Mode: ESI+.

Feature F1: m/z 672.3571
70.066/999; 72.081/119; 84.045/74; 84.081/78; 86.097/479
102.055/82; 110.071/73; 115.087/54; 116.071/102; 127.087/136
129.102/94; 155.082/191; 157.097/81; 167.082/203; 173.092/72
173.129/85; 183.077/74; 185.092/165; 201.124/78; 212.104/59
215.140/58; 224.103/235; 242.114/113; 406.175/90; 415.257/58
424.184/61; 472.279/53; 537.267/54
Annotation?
Fragments with one fitting formula: 173.129 C8H17N2O2+, 173.092 C7H13N2O3+, 167.082 C8H11N2O2+, 157.097 C7H13N2O2+, 155.082 C7H11N2O2+, 127.087 C6H11N2O+, 116.071 C5H10NO2+, 115.087 C5H11N2O+, 110.071 C5H8N3+, 102.055 C4H8NO2+, 86.097 C5H12N+, 84.081 C5H10N+, 84.045 C4H6NO+, 72.081 C4H10N+, 70.066 C4H8N+. Possible markers: 86.097 (leucine or isoleucine immonium), 70.066 (proline immonium). Observed at 2.6 min.

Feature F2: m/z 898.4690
70.066/599 <C4H8N+>; 74.060/35; 84.081/125 <C5H10N+>; 86.097/36; 120.081/999 <C8H10N+>
129.102/278; 130.087/43 <C6H12NO2+>; 147.113/168 <C6H15N2O2+>; 159.077/48 <C6H11N2O3+>; 171.113/178 <C8H15N2O2+>
181.098/210 <C9H13N2O2+>; 191.118/314 <C11H15N2O+>; 199.108/130 <C9H15N2O3+>; 207.114/122 <C11H15N2O2+>; 212.140/41 <C10H18N3O2+>
217.133/107 <C13H17N2O+>; 219.113/344 <C12H15N2O2+>; 230.151/121 <C10H20N3O3+>; 248.161/245; 264.135/47 <C13H18N3O3+>
282.145/175 <C13H20N3O4+>; 288.136/236; 306.146/143; 349.209/38; 359.191/47
428.251/59; 446.262/274; 447.264/43
What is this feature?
Likely formula C43H63N9O12 ([M+H]+, ion C43H64N9O12+). Observed at 2.6 min.

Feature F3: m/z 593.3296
60.045/67 <C2H6NO+>; 70.066/483 <C4H8N+>; 72.081/352 <C4H10N+>; 74.060/87 <C3H8NO+>; 84.045/185 <C4H6NO+>
84.081/102 <C5H10N+>; 86.097/999 <C5H12N+>; 87.100/74; 101.071/175 <C4H9N2O+>; 102.055/121 <C4H8NO2+>
104.053/81; 110.071/181 <C5H8N3+>; 120.081/255 <C8H10N+>; 129.102/111; 136.076/160 <C8H10NO+>
150.059/80; 177.103/73 <C10H13N2O+>; 187.108/71 <C8H15N2O3+>; 189.087/142 <C7H13N2O4+>; 199.181/194 <C11H23N2O+>
201.123/73 <C9H17N2O3+>; 217.083/207; 227.176/93 <C12H23N2O2+>; 242.151/71 <C11H20N3O3+>; 339.165/74 <C15H23N4O5+>
436.217/187; 480.243/188; 593.329/398 <C28H45N6O8+ precursor>
What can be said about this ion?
Ion formula probably C28H45N6O8+. This ion alone may not settle the call. Observed at 2.6 min.

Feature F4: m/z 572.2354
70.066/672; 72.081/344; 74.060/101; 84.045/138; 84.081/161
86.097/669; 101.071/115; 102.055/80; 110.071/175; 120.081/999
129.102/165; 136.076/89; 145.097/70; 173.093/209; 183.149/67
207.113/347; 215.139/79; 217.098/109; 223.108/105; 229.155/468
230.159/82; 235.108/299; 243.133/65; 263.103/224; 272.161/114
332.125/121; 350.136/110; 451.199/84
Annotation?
Fragments with one fitting formula: 173.093 C7H13N2O3+, 145.097 C6H13N2O2+, 136.076 C8H10NO+, 120.081 C8H10N+, 110.071 C5H8N3+, 102.055 C4H8NO2+, 101.071 C4H9N2O+, 86.097 C5H12N+, 84.081 C5H10N+, 84.045 C4H6NO+, 74.060 C3H8NO+, 72.081 C4H10N+, 70.066 C4H8N+. Possible markers: 120.081 (phenylalanine immonium), 110.071 (histidine immonium), 86.097 (leucine or isoleucine immonium). Observed at 2.6 min.

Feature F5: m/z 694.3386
70.066/999 <C4H8N+>; 72.081/242 <C4H10N+>; 84.045/194 <C4H6NO+>; 84.081/280 <C5H10N+>; 86.097/638 <C5H12N+>
87.056/214 <C3H7N2O+>; 87.100/52; 101.071/286 <C4H9N2O+>; 102.055/102 <C4H8NO2+>; 110.071/555 <C5H8N3+>
115.087/49 <C5H11N2O+>; 120.081/328 <C8H10N+>; 121.085/48; 124.087/97 <C6H10N3+>; 129.102/106
134.170/48; 136.076/499 <C8H10NO+>; 155.081/60 <C7H11N2O2+>; 166.061/60 <C7H8N3O2+>; 185.129/65 <C9H17N2O2+>
189.935/51; 207.113/71 <C11H15N2O2+>; 223.057/51 <C6H11N2O7+>; 225.100/52 <C12H14N2NaO+>; 353.145/104
441.743/65; 466.219/72; 694.342/625 <C29H49N7NaO11+ precursor>
Which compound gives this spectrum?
Ion formula probably C29H49N7NaO11+. This ion alone may not settle the call. Observed at 2.6 min.

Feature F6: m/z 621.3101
70.066/999 <C4H8N+>; 72.081/259 <C4H10N+>; 74.060/381 <C3H8NO+>; 84.045/177 <C4H6NO+>; 84.081/330 <C5H10N+>
86.097/984 <C5H12N+>; 104.053/350; 110.072/249 <C5H8N3+>; 120.081/239 <C8H10N+>; 129.103/325
130.087/190 <C6H12NO2+>; 136.076/412 <C8H10NO+>; 146.063/166; 147.113/266 <C6H15N2O2+>; 155.082/461 <C7H11N2O2+>
157.097/253 <C7H13N2O2+>; 159.077/168 <C6H11N2O3+>; 170.092/188 <C7H12N3O2+>; 174.059/439; 175.120/436 <C6H15N4O2+>
185.093/323 <C8H13N2O3+>; 198.087/208 <C8H12N3O3+>; 289.085/296; 290.088/218 <C11H16NO8+>; 291.081/181
299.136/185 <C12H19N4O5+>; 360.123/170; 621.309/166 <C30H45N4O10+ precursor>
Identity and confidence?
Ion formula probably C30H45N4O10+. This ion alone may not settle the call. Observed at 2.7 min.

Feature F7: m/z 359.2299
70.066/112 <C4H8N+>; 72.081/80 <C4H10N+>; 84.045/24; 84.081/65 <C5H10N+>; 86.097/999 <C5H12N+>
87.056/49 <C3H7N2O+>; 87.100/31; 88.040/25; 104.053/32; 110.071/42 <C5H8N3+>
120.081/56 <C8H10N+>; 129.103/59; 130.086/31; 132.102/68 <C6H14NO2+>; 138.091/33
141.102/79 <C7H13N2O+>; 147.113/31; 155.118/123 <C8H15N2O+>; 166.086/43 <C9H12NO2+>; 183.113/185 <C9H15N2O2+>
200.140/537 <C9H18N3O2+>; 201.124/90 <C9H17N2O3+>; 211.107/22; 228.135/139 <C10H18N3O3+>; 229.118/59 <C10H17N2O4+>
245.187/23; 247.129/29; 325.177/29
What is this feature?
[M+H]+ of C16H30N4O5; a weak lead is Leu-Asn-Ile, CCC(C)C(NC(=O)C(CC(N)=O)NC(=O)C(N)CC(C)C)C(=O)O or something close to it. Observed at 2.7 min.
Chance of each structure for C16H30N4O5 [M+H]+: Leu-Asn-Ile, CCC(C)C(NC(=O)C(CC(N)=O)NC(=O)C(N)CC(C)C)C(=O)O, p=0.17 | Ile-Asn-Ile, CCC(C)C(N)C(=O)NC(CC(N)=O)C(=O)NC(C(=O)O)C(C)CC, p=0.12 | Ile-Asn-Leu, CCC(C)C(N)C(=O)NC(CC(N)=O)C(=O)NC(CC(C)C)C(=O)O, p=0.07 | Leu-Asn-Leu, CC(C)CC(N)C(=O)NC(CC(N)=O)C(=O)NC(CC(C)C)C(=O)O, p=0.06 | none of these, p=0.58

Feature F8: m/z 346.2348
56.050/31; 60.045/32; 69.070/30; 70.066/317 <C4H8N+>; 72.081/150 <C4H10N+>
74.060/180 <C3H8NO+>; 84.045/117 <C4H6NO+>; 84.081/143 <C5H10N+>; 86.097/995 <C5H12N+>; 87.100/50
88.039/32; 101.071/147 <C4H9N2O+>; 102.055/31; 110.071/102 <C5H8N3+>; 120.081/210 <C8H10N+>
129.102/88; 130.086/67 <C6H12NO2+>; 132.102/60 <C6H14NO2+>; 136.076/48 <C8H10NO+>; 142.123/99 <C8H16NO+>
143.118/74 <C7H15N2O+>; 147.113/66 <C6H15N2O2+>; 156.048/20; 187.145/999 <C9H19N2O2+>; 188.148/37
215.139/227 <C10H19N2O3+>; 233.150/81 <C10H21N2O4+>; 275.147/31
Identity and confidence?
[M+H]+ of C16H31N3O5; a weak lead is Thr-Leu-Ile, CCC(C)C(NC(=O)C(CC(C)C)NC(=O)C(N)C(C)O)C(=O)O or something close to it. Observed at 2.7 min.
Chance of each structure for C16H31N3O5 [M+H]+: Thr-Ile-Ile, CCC(C)C(NC(=O)C(NC(=O)C(N)C(C)O)C(C)CC)C(=O)O, p=0.18 | Thr-Leu-Ile, CCC(C)C(NC(=O)C(CC(C)C)NC(=O)C(N)C(C)O)C(=O)O, p=0.05 | Thr-Ile-Leu, CCC(C)C(NC(=O)C(N)C(C)O)C(=O)NC(CC(C)C)C(=O)O, p=0.04 | none of these, p=0.73

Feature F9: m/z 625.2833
60.045/39; 70.066/102 <C4H8N+>; 72.081/42 <C4H10N+>; 86.097/757 <C5H12N+>; 87.055/94 <C3H7N2O+>
120.081/401 <C8H10N+>; 144.081/35; 162.092/100 <C10H12NO+>; 173.056/35; 183.113/34
201.124/143 <C9H17N2O3+>; 205.097/32; 207.113/999 <C11H15N2O2+>; 208.117/62; 219.134/77 <C9H19N2O4+>
229.118/38; 235.108/271 <C12H15N2O3+>; 275.176/69 <C16H23N2O2+>; 286.140/59 <C12H20N3O5+>; 292.129/81 <C14H18N3O4+>
303.169/31; 320.125/85 <C15H18N3O5+>; 355.161/32; 373.172/48; 389.146/56
407.157/149; 492.246/51; 520.240/50 <C24H34N5O8+>
Which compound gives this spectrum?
Ion formula probably C27H41N6O11+. Observed at 2.7 min.

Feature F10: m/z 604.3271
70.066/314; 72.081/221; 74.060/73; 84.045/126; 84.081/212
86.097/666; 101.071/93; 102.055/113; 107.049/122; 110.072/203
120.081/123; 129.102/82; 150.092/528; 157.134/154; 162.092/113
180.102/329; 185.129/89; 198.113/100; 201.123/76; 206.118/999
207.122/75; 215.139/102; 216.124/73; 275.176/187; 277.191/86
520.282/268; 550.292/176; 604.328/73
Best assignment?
Fragments with one fitting formula: 157.134 C8H17N2O+, 150.092 C9H12NO+, 120.081 C8H10N+, 110.072 C5H8N3+, 107.049 C7H7O+, 102.055 C4H8NO2+, 101.071 C4H9N2O+, 86.097 C5H12N+, 84.081 C5H10N+, 84.045 C4H6NO+, 74.060 C3H8NO+, 72.081 C4H10N+, 70.066 C4H8N+. Possible markers: 110.072 (histidine immonium), 86.097 (leucine or isoleucine immonium), 84.081 (lysine or pipecolate immonium). Observed at 2.7 min.

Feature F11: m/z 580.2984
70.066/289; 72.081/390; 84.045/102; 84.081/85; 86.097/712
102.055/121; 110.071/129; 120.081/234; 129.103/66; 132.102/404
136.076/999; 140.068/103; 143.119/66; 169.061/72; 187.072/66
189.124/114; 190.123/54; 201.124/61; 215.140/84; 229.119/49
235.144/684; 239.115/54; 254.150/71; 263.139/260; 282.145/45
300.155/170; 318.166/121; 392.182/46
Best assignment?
Fragments with one fitting formula: 169.061 C7H9N2O3+, 143.119 C7H15N2O+, 136.076 C8H10NO+, 132.102 C6H14NO2+, 120.081 C8H10N+, 110.071 C5H8N3+, 102.055 C4H8NO2+, 86.097 C5H12N+, 84.081 C5H10N+, 84.045 C4H6NO+, 72.081 C4H10N+, 70.066 C4H8N+. Possible markers: 136.076 (tyrosine immonium), 120.081 (phenylalanine immonium), 86.097 (leucine or isoleucine immonium). Observed at 2.7 min.

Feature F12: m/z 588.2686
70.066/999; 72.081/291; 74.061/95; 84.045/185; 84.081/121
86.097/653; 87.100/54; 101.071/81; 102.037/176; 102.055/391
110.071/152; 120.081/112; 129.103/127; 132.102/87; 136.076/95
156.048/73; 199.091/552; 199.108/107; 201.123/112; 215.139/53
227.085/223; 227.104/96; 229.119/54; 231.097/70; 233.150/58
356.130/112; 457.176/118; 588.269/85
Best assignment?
Fragments with one fitting formula: 136.076 C8H10NO+, 132.102 C6H14NO2+, 120.081 C8H10N+, 110.071 C5H8N3+, 102.055 C4H8NO2+, 101.071 C4H9N2O+, 86.097 C5H12N+, 84.081 C5H10N+, 84.045 C4H6NO+, 74.061 C3H8NO+, 72.081 C4H10N+, 70.066 C4H8N+. Possible markers: 110.071 (histidine immonium), 86.097 (leucine or isoleucine immonium), 84.045 (glutamate or glutamine fragment). Observed at 2.7 min.

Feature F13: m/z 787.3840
70.066/999 <C4H8N+>; 72.081/50 <C4H10N+>; 84.045/44 <C4H6NO+>; 84.081/54 <C5H10N+>; 86.097/357 <C5H12N+>
104.053/32; 110.071/118 <C5H8N3+>; 127.087/57 <C6H11N2O+>; 129.102/124; 136.076/51 <C8H10NO+>
155.082/129 <C7H11N2O2+>; 155.119/31; 157.098/61 <C7H13N2O2+>; 167.082/150 <C8H11N2O2+>; 173.130/42 <C8H17N2O2+>
185.092/150 <C8H13N2O3+>; 201.125/48; 212.104/35; 215.140/55 <C10H19N2O3+>; 217.083/46
224.103/63 <C10H14N3O3+>; 227.104/46 <C11H11N6+>; 242.115/47; 245.077/65 <C9H13N2O6+>; 258.107/36
280.165/37; 307.212/39; 321.799/38
Best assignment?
Ion formula probably C33H55N8O14+. Class: Polypeptides. Observed at 2.7 min.

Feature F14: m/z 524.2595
56.050/86 <C3H6N+>; 70.066/493 <C4H8N+>; 72.081/245 <C4H10N+>; 74.060/131 <C3H8NO+>; 84.045/177 <C4H6NO+>
84.081/233 <C5H10N+>; 86.097/999 <C5H12N+>; 101.071/85 <C4H9N2O+>; 102.055/88 <C4H8NO2+>; 110.072/137 <C5H8N3+>
120.081/500 <C8H10N+>; 121.084/69; 129.102/192; 130.087/72 <C6H12NO2+>; 136.076/240 <C8H10NO+>
147.113/62 <C6H15N2O2+>; 166.087/70 <C9H12NO2+>; 187.144/142 <C9H19N2O2+>; 201.124/78 <C9H17N2O3+>; 203.119/68 <C12H15N2O+>
215.138/76; 221.129/101 <C12H17N2O2+>; 229.118/92 <C10H17N2O4+>; 249.160/73 <C14H21N2O2+>; 265.155/292 <C14H21N2O3+>
279.171/137 <C15H23N2O3+>; 293.150/84 <C15H21N2O4+>; 295.165/223 <C15H23N2O4+>
Annotation?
Ion formula probably C25H38N3O9+. This ion alone may not settle the call. Observed at 2.7 min.

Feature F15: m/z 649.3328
70.066/999 <C4H8N+>; 72.081/865 <C4H10N+>; 74.060/134 <C3H8NO+>; 84.045/234 <C4H6NO+>; 84.081/260 <C5H10N+>
86.097/783 <C5H12N+>; 87.055/265 <C3H7N2O+>; 88.040/70 <C3H6NO2+>; 101.071/270 <C4H9N2O+>; 102.055/122 <C4H8NO2+>
110.072/204 <C5H8N3+>; 114.055/66 <C5H8NO2+>; 120.081/681 <C8H10N+>; 129.102/351; 130.050/68 <C5H8NO3+>
136.076/276 <C8H10NO+>; 143.118/72 <C7H15N2O+>; 155.082/66 <C7H11N2O2+>; 157.098/139 <C7H13N2O2+>; 159.091/90 <C10H11N2+>
169.098/153 <C8H13N2O2+>; 171.113/69 <C8H15N2O2+>; 172.072/122 <C6H10N3O3+>; 177.103/112 <C10H13N2O+>; 187.108/179 <C8H15N2O3+>
221.129/257 <C12H17N2O2+>; 319.140/67; 363.169/72
What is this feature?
Likely formula C29H44N8O9 ([M+H]+, ion C29H45N8O9+). A better scan would help confirm this. Observed at 2.7 min.

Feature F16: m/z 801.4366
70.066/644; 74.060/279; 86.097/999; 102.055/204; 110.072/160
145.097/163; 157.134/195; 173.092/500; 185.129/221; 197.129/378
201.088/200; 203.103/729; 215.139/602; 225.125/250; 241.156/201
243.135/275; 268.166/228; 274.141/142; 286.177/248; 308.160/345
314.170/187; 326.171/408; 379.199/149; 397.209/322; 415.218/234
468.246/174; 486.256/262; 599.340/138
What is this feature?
Fragments with one fitting formula: 173.092 C7H13N2O3+, 157.134 C8H17N2O+, 145.097 C6H13N2O2+, 110.072 C5H8N3+, 102.055 C4H8NO2+, 86.097 C5H12N+, 74.060 C3H8NO+, 70.066 C4H8N+. Possible markers: 110.072 (histidine immonium), 86.097 (leucine or isoleucine immonium), 70.066 (proline immonium). Observed at 2.7 min.

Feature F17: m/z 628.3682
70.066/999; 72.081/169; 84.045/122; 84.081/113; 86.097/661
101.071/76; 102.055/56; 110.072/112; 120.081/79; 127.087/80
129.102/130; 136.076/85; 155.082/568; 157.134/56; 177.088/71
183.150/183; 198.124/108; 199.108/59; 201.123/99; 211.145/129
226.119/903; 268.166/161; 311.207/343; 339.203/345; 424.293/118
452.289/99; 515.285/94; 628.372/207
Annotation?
Fragments with one fitting formula: 157.134 C8H17N2O+, 155.082 C7H11N2O2+, 136.076 C8H10NO+, 127.087 C6H11N2O+, 120.081 C8H10N+, 102.055 C4H8NO2+, 101.071 C4H9N2O+, 86.097 C5H12N+, 84.081 C5H10N+, 84.045 C4H6NO+, 72.081 C4H10N+, 70.066 C4H8N+. Possible markers: 86.097 (leucine or isoleucine immonium), 70.066 (proline immonium). Observed at 2.7 min.

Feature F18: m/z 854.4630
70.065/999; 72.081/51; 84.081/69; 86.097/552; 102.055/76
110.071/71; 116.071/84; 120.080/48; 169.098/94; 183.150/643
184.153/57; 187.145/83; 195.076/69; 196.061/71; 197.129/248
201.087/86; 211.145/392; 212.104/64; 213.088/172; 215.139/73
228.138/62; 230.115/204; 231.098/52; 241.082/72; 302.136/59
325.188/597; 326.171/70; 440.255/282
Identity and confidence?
Fragments with one fitting formula: 116.071 C5H10NO2+, 110.071 C5H8N3+, 102.055 C4H8NO2+, 86.097 C5H12N+, 84.081 C5H10N+, 72.081 C4H10N+, 70.065 C4H8N+. Possible markers: 86.097 (leucine or isoleucine immonium), 70.065 (proline immonium). Observed at 2.7 min.

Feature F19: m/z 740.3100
70.066/419 <C4H8N+>; 72.081/101 <C4H10N+>; 84.045/41 <C4H6NO+>; 84.081/49 <C5H10N+>; 86.097/516 <C5H12N+>
102.055/41 <C4H8NO2+>; 110.071/44 <C5H8N3+>; 120.081/999 <C8H10N+>; 121.084/53; 129.103/36
130.050/32; 136.076/99 <C8H10NO+>; 156.077/34; 169.097/50 <C8H13N2O2+>; 175.073/28
183.150/47 <C10H19N2O+>; 185.056/39; 187.145/34; 201.124/58 <C9H17N2O3+>; 203.067/41 <C7H11N2O5+>
205.099/37; 207.113/89 <C11H15N2O2+>; 211.145/107 <C11H19N2O2+>; 320.125/166; 325.187/30
332.124/95 <C16H18N3O5+>; 337.151/27; 407.156/32
What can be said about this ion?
Ion formula probably C31H46N7O14+. Observed at 2.7 min.

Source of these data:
Organism: Mus musculus
Mass spectrometer: Q Exactive
Method: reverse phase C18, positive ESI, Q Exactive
Extract: methanol-water (1:1)
Material: caecum
Project: ABX 3D Mouse Plates 1-16
